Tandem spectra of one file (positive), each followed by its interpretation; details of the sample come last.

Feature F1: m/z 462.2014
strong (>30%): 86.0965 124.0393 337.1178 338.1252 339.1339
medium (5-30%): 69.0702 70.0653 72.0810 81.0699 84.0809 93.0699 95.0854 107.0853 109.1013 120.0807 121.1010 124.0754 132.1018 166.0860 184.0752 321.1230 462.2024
Tentative formulas, best first: C26H28N3O5+ (score 0.60, explains 100%). Top candidate: [M+H]+ of C26H27N3O5. If C26H28N3O5+: fragment formulas: 339.1339 C19H19N2O4+, 337.1178 C19H17N2O4+, 321.1230 C19H17N2O3+, 184.0752 C12H10NO+, 166.0860 C9H12NO2+, 132.1018 C6H14NO2+, 124.0754 C7H10NO+, 124.0393 C6H6NO2+, 121.1010 C9H13+, 120.0807 C8H10N+, 109.1013 C8H13+, 107.0853 C8H11+, 95.0854 C7H11+, 93.0699 C7H9+, 86.0965 C5H12N+, 84.0809 C5H10N+, 81.0699 C6H9+, 72.0810 C4H10N+, 70.0653 C4H8N+, 69.0702 C5H9+. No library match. Retention time: 4.4 min.

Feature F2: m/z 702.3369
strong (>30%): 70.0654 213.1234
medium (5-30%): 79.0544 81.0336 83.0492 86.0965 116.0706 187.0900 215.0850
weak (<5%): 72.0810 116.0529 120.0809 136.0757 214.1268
Fragments with one fitting formula: 116.0706 C5H10NO2+, 86.0965 C5H12N+, 83.0492 C5H7O+, 81.0336 C5H5O+, 79.0544 C6H7+, 70.0654 C4H8N+. Tentative formulas, best first: C40H52N3O4S2+ (score 0.21, explains 100%). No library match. Retention time: 3.7 min.

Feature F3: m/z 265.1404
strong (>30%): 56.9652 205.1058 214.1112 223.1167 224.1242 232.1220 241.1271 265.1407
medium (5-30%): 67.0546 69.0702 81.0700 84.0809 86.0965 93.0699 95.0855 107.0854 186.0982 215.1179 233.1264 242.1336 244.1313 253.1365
Fragments with one fitting formula: 107.0854 C8H11+, 95.0855 C7H11+, 93.0699 C7H9+, 86.0965 C5H12N+, 84.0809 C5H10N+, 81.0700 C6H9+, 69.0702 C5H9+, 67.0546 C5H7+. Formula: undetermined. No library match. Retention time: 4.3 min.

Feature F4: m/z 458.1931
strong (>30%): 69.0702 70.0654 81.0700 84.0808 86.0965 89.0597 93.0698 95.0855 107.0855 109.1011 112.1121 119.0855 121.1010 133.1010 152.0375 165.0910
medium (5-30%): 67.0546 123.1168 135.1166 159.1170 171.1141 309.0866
C23H28N3O7+; most likely C23H27N3O7 as [M+H]+. No structure assigned. This scan alone may not settle the call. Retention time: 4.4 min.
Assigned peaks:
m/z 309.0866 C17H13N2O4+ loss of C6H15NO3
m/z 165.0910 C10H13O2+
m/z 159.1170 C12H15+
m/z 135.1166 C10H15+
m/z 133.1010 C10H13+
m/z 123.1168 C9H15+
m/z 121.1010 C9H13+
m/z 119.0855 C9H11+
m/z 112.1121 C7H14N+
m/z 109.1011 C8H13+
m/z 107.0855 C8H11+
m/z 95.0855 C7H11+
m/z 93.0698 C7H9+
m/z 89.0597 C4H9O2+
m/z 86.0965 C5H12N+
m/z 84.0808 C5H10N+
m/z 81.0700 C6H9+
m/z 70.0654 C4H8N+
m/z 69.0702 C5H9+
m/z 67.0546 C5H7+

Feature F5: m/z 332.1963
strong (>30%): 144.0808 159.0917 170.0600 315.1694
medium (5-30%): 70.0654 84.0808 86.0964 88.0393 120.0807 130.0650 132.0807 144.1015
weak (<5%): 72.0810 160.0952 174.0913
[M+H]+ of C18H25N3O3; probably COC(=O)C(CC(C)C)NC(=O)C(N)Cc1c[nH]c2ccccc12 or a near isomer. Retention time: 3.7 min.
Candidates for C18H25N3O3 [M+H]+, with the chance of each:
COC(=O)C(CC(C)C)NC(=O)C(N)Cc1c[nH]c2ccccc12 0.73
none of these 0.27
Assigned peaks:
m/z 315.1694 C18H23N2O3+ loss of NH3
m/z 174.0913 C11H12NO+ loss of C7H14N2O2
m/z 170.0600 C11H8NO+ loss of C7H18N2O2
m/z 159.0917 C10H11N2+ loss of C8H15NO3
m/z 144.1015 C7H14NO2+ loss of C11H12N2O
m/z 144.0808 C10H10N+ loss of C8H16N2O3
m/z 132.0807 C9H10N+
m/z 130.0650 C9H8N+
m/z 120.0807 C8H10N+
m/z 88.0393 C3H6NO2+
m/z 86.0964 C5H12N+
m/z 84.0808 C5H10N+
m/z 72.0810 C4H10N+
m/z 70.0654 C4H8N+

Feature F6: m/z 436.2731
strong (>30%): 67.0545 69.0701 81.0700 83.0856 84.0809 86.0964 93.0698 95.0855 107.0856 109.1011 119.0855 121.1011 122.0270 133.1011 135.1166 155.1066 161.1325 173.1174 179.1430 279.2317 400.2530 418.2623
C21H42NO6S+; most likely C21H41NO6S as [M+H]+. No structure assigned. Retention time: 4.5 min.
Assigned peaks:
m/z 418.2623 C21H40NO5S+ loss of H2O
m/z 400.2530 C21H38NO4S+ loss of 2 H2O
m/z 279.2317 C18H31O2+ loss of C3H11NO4S
m/z 179.1430 C12H19O+
m/z 173.1174 C9H17O3+
m/z 161.1325 C12H17+
m/z 155.1066 C9H15O2+
m/z 135.1166 C10H15+
m/z 133.1011 C10H13+
m/z 122.0270 C3H8NO2S+
m/z 121.1011 C9H13+
m/z 119.0855 C9H11+
m/z 109.1011 C8H13+
m/z 107.0856 C8H11+
m/z 95.0855 C7H11+
m/z 93.0698 C7H9+
m/z 86.0964 C5H12N+
m/z 84.0809 C5H10N+
m/z 83.0856 C6H11+
m/z 81.0700 C6H9+
m/z 69.0701 C5H9+
m/z 67.0545 C5H7+

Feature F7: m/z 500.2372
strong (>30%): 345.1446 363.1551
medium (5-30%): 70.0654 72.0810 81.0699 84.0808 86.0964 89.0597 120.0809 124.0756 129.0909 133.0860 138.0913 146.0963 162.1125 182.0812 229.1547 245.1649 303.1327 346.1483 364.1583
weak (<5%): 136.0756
Tentative composition C26H34N3O7+. Retention time: 4.1 min.
Assigned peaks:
m/z 363.1551 C18H23N2O6+ loss of C8H11NO
m/z 345.1446 C18H21N2O5+ loss of C8H13NO2
m/z 303.1327 C16H19N2O4+ loss of C10H15NO3
m/z 245.1649 C15H21N2O+
m/z 229.1547 C11H21N2O3+
m/z 182.0812 C9H12NO3+
m/z 162.1125 C7H16NO3+
m/z 146.0963 C10H12N+
m/z 138.0913 C8H12NO+
m/z 136.0756 C8H10NO+
m/z 129.0909 C7H13O2+
m/z 124.0756 C7H10NO+
m/z 120.0809 C8H10N+
m/z 86.0964 C5H12N+
m/z 84.0808 C5H10N+
m/z 81.0699 C6H9+
m/z 72.0810 C4H10N+
m/z 70.0654 C4H8N+

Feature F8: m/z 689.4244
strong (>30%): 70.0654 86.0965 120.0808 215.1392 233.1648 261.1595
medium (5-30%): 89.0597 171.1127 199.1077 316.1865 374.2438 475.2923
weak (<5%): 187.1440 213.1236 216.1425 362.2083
Fragments with one fitting formula: 120.0808 C8H10N+, 89.0597 C4H9O2+, 86.0965 C5H12N+, 70.0654 C4H8N+. Formula: undetermined. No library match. Retention time: 3.6 min.

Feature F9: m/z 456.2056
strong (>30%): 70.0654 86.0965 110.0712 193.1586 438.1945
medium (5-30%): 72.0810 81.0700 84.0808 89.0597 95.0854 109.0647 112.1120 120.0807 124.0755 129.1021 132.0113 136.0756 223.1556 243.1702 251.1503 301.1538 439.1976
Neutral losses: H2O to 438.1945. Fragments with one fitting formula: 120.0807 C8H10N+, 112.1120 C7H14N+, 110.0712 C5H8N3+, 95.0854 C7H11+, 89.0597 C4H9O2+, 86.0965 C5H12N+, 84.0808 C5H10N+, 81.0700 C6H9+, 72.0810 C4H10N+, 70.0654 C4H8N+. Tentative formulas, best first: C23H30N5O3S+ (score 0.44, explains 97%). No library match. Retention time: 3.8 min.

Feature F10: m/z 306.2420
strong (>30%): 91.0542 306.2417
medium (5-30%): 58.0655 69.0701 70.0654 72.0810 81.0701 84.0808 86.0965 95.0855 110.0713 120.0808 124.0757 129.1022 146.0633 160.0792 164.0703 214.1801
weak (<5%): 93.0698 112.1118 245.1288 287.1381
Tentative composition C19H32NO2+. Retention time: 4.0 min.
Assigned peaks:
m/z 306.2417 C19H32NO2+ (precursor)
m/z 214.1801 C12H24NO2+ loss of C7H8
m/z 164.0703 C9H10NO2+ loss of C10H22
m/z 124.0757 C7H10NO+ loss of C12H22O
m/z 120.0808 C8H10N+ loss of C11H22O2
m/z 112.1118 C7H14N+ loss of C12H18O2
m/z 95.0855 C7H11+
m/z 93.0698 C7H9+
m/z 91.0542 C7H7+
m/z 86.0965 C5H12N+
m/z 84.0808 C5H10N+
m/z 81.0701 C6H9+
m/z 72.0810 C4H10N+
m/z 70.0654 C4H8N+
m/z 69.0701 C5H9+
m/z 58.0655 C3H8N+

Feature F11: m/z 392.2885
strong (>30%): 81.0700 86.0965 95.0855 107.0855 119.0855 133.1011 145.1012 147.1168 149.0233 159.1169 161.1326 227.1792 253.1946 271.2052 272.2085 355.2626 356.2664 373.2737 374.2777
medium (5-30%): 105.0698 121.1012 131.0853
Neutral losses: 2 H2O to 356.2664. Fragments with one fitting formula: 161.1326 C12H17+, 159.1169 C12H15+, 147.1168 C11H15+, 145.1012 C11H13+, 133.1011 C10H13+, 131.0853 C10H11+, 121.1012 C9H13+, 119.0855 C9H11+, 107.0855 C8H11+, 105.0698 C8H9+, 95.0855 C7H11+, 86.0965 C5H12N+, 81.0700 C6H9+. Formula: undetermined. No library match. Retention time: 4.4 min.

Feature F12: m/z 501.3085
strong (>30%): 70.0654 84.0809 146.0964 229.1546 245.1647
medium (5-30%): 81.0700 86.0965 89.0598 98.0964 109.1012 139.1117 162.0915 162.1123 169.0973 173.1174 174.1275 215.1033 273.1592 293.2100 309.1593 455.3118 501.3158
Fragments with one fitting formula: 174.1275 C12H16N+, 173.1174 C9H17O3+, 169.0973 C8H13N2O2+, 146.0964 C10H12N+, 139.1117 C9H15O+, 109.1012 C8H13+, 98.0964 C6H12N+, 89.0598 C4H9O2+, 86.0965 C5H12N+, 84.0809 C5H10N+, 81.0700 C6H9+, 70.0654 C4H8N+. Formula: undetermined. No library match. Retention time: 4.3 min.

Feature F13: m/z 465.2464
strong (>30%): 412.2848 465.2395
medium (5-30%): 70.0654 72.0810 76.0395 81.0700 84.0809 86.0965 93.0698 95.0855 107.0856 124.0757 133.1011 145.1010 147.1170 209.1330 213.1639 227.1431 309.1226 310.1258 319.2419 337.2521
Fragments with one fitting formula: 147.1170 C11H15+, 145.1010 C11H13+, 133.1011 C10H13+, 124.0757 C7H10NO+, 107.0856 C8H11+, 95.0855 C7H11+, 93.0698 C7H9+, 86.0965 C5H12N+, 84.0809 C5H10N+, 81.0700 C6H9+, 76.0395 C2H6NO2+, 72.0810 C4H10N+, 70.0654 C4H8N+. Formula: undetermined. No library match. Retention time: 4.5 min.

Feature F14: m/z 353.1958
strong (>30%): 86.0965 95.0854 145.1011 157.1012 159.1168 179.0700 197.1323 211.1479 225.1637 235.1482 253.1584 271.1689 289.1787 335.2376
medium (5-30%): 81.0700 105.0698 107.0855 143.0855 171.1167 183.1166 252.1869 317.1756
Neutral losses: 2 H2O to 317.1756. Fragments with one fitting formula: 171.1167 C13H15+, 159.1168 C12H15+, 157.1012 C12H13+, 145.1011 C11H13+, 143.0855 C11H11+, 107.0855 C8H11+, 105.0698 C8H9+, 95.0854 C7H11+, 86.0965 C5H12N+, 81.0700 C6H9+. Formula: undetermined. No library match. Retention time: 3.9 min.

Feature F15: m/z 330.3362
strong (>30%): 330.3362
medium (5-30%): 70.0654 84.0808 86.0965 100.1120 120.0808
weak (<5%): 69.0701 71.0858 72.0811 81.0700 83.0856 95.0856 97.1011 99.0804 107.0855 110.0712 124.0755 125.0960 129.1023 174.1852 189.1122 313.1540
Tentative formulas, best first: C20H44NO2+ (score 0.69, explains 83%). Top candidate: [M+H]+ of C20H43NO2. If C20H44NO2+: fragments: 174.1852 C10H24NO+, 125.0960 C8H13O+, 107.0855 C8H11+, 100.1120 C6H14N+, 99.0804 C6H11O+, 97.1011 C7H13+, 95.0856 C7H11+, 86.0965 C5H12N+, 84.0808 C5H10N+, 83.0856 C6H11+, 81.0700 C6H9+, 72.0811 C4H10N+, 71.0858 C5H11+, 70.0654 C4H8N+, 69.0701 C5H9+. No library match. Retention time: 3.9 min.

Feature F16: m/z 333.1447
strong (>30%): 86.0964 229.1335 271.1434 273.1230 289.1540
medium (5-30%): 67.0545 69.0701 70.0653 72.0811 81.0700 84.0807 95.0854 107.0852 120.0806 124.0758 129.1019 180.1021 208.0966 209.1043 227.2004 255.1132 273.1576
Tentative composition C17H21N2O5+. This ion alone may not settle the call. Retention time: 4.2 min.
Assigned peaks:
m/z 289.1540 C16H21N2O3+ loss of CO2
m/z 273.1230 C15H17N2O3+ loss of C2H4O2
m/z 271.1434 C16H19N2O2+ loss of CH2O3
m/z 255.1132 C15H15N2O2+ loss of C2H6O3
m/z 229.1335 C14H17N2O+ loss of C3H4O4
m/z 209.1043 C11H15NO3+•
m/z 208.0966 C11H14NO3+ loss of C6H7NO2
m/z 180.1021 C10H14NO2+ loss of C7H7NO3
m/z 129.1019 C6H13N2O+
m/z 124.0758 C7H10NO+
m/z 120.0806 C8H10N+
m/z 107.0852 C8H11+
m/z 95.0854 C7H11+
m/z 86.0964 C5H12N+
m/z 84.0807 C5H10N+
m/z 81.0700 C6H9+
m/z 72.0811 C4H10N+
m/z 70.0653 C4H8N+
m/z 69.0701 C5H9+
m/z 67.0545 C5H7+

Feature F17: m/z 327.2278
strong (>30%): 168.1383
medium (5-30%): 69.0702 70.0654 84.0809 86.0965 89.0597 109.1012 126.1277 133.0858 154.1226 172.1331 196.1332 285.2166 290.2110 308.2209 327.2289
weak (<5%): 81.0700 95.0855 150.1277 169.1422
C17H31N2O4+; most likely C17H30N2O4 as [M+H]+. No structure assigned. Retention time: 4.5 min.
Assigned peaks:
m/z 327.2289 C17H31N2O4+ (precursor)
m/z 285.2166 C15H29N2O3+ loss of C2H2O
m/z 196.1332 C11H18NO2+ loss of C6H13NO2
m/z 172.1331 C9H18NO2+ loss of C8H13NO2
m/z 168.1383 C10H18NO+ loss of C7H13NO3
m/z 154.1226 C9H16NO+ loss of C8H15NO3
m/z 150.1277 C10H16N+ loss of C7H15NO4
m/z 126.1277 C8H16N+
m/z 109.1012 C8H13+
m/z 95.0855 C7H11+
m/z 86.0965 C5H12N+
m/z 84.0809 C5H10N+
m/z 81.0700 C6H9+
m/z 70.0654 C4H8N+
m/z 69.0702 C5H9+

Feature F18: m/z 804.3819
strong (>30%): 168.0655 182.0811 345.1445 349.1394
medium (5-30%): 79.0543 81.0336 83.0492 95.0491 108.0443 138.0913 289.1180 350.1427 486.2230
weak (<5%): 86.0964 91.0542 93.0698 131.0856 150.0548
Fragments with one fitting formula: 138.0913 C8H12NO+, 108.0443 C6H6NO+, 95.0491 C6H7O+, 83.0492 C5H7O+, 81.0336 C5H5O+, 79.0543 C6H7+. Formula: undetermined. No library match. Retention time: 3.6 min.

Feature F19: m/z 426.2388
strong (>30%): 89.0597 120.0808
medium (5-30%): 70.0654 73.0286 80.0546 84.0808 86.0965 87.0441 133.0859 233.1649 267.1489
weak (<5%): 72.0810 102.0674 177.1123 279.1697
[M+H]+ of C24H31N3O4; a weak lead is Leu-Phe-Phe, CC(C)CC(N)C(=O)NC(Cc1ccccc1)C(=O)NC(Cc1ccccc1)C(=O)O or something close to it. Retention time: 3.8 min.
Candidates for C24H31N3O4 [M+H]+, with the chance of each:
Phe-Leu-Phe, CC(C)CC(NC(=O)C(N)Cc1ccccc1)C(=O)NC(Cc1ccccc1)C(=O)O 0.25
Leu-Phe-Phe, CC(C)CC(N)C(=O)NC(Cc1ccccc1)C(=O)NC(Cc1ccccc1)C(=O)O 0.14
Phe-Phe-Leu, CC(C)CC(NC(=O)C(Cc1ccccc1)NC(=O)C(N)Cc1ccccc1)C(=O)O 0.04
Phe-Ile-Phe, CCC(C)C(NC(=O)C(N)Cc1ccccc1)C(=O)NC(Cc1ccccc1)C(=O)O 0.03
none of these 0.54
Assigned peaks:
m/z 279.1697 C15H23N2O3+ loss of C9H9NO
m/z 267.1489 C17H19N2O+ loss of C7H13NO3
m/z 233.1649 C14H21N2O+ loss of C10H11NO3
m/z 120.0808 C8H10N+
m/z 87.0441 C4H7O2+
m/z 86.0965 C5H12N+
m/z 84.0808 C5H10N+
m/z 73.0286 C3H5O2+
m/z 72.0810 C4H10N+
m/z 70.0654 C4H8N+

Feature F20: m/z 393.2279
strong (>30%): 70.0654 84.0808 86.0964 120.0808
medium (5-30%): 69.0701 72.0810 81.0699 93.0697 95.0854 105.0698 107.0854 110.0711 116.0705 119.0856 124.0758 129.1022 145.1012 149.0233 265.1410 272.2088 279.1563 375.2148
Fragments with one fitting formula: 145.1012 C11H13+, 129.1022 C6H13N2O+, 124.0758 C7H10NO+, 120.0808 C8H10N+, 119.0856 C9H11+, 116.0705 C5H10NO2+, 110.0711 C5H8N3+, 107.0854 C8H11+, 105.0698 C8H9+, 95.0854 C7H11+, 93.0697 C7H9+, 86.0964 C5H12N+, 84.0808 C5H10N+, 81.0699 C6H9+, 72.0810 C4H10N+, 70.0654 C4H8N+, 69.0701 C5H9+. Formula: undetermined. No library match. Retention time: 4.1 min.

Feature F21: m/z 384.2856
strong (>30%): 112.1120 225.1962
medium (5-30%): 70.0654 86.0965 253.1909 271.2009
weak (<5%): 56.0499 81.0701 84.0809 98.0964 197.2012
C20H38N3O4+; most likely C20H37N3O4 as [M+H]+. No structure assigned. Retention time: 4.3 min.
Assigned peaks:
m/z 271.2009 C14H27N2O3+ loss of C6H11NO
m/z 253.1909 C14H25N2O2+ loss of C6H13NO2
m/z 225.1962 C13H25N2O+ loss of C7H13NO3
m/z 197.2012 C12H25N2+ loss of C8H13NO4
m/z 112.1120 C7H14N+
m/z 98.0964 C6H12N+
m/z 86.0965 C5H12N+
m/z 84.0809 C5H10N+
m/z 81.0701 C6H9+
m/z 70.0654 C4H8N+
m/z 56.0499 C3H6N+

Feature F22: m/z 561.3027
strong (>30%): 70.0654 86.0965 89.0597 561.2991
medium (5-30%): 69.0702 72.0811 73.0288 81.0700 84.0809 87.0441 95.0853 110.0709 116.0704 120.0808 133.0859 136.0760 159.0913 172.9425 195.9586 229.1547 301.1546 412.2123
Fragments with one fitting formula: 159.0913 C10H11N2+, 136.0760 C8H10NO+, 133.0859 C6H13O3+, 120.0808 C8H10N+, 116.0704 C5H10NO2+, 110.0709 C5H8N3+, 95.0853 C7H11+, 89.0597 C4H9O2+, 87.0441 C4H7O2+, 86.0965 C5H12N+, 84.0809 C5H10N+, 81.0700 C6H9+, 73.0288 C3H5O2+, 72.0811 C4H10N+, 70.0654 C4H8N+, 69.0702 C5H9+. Tentative formulas, best first: C26H45N2O11+ (score 0.17, explains 88%); C27H41N6O7+ (score 0.13, explains 92%). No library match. Retention time: 4.2 min.

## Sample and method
Sample origin: Homo sapiens
Acquired on: Q Exactive
Study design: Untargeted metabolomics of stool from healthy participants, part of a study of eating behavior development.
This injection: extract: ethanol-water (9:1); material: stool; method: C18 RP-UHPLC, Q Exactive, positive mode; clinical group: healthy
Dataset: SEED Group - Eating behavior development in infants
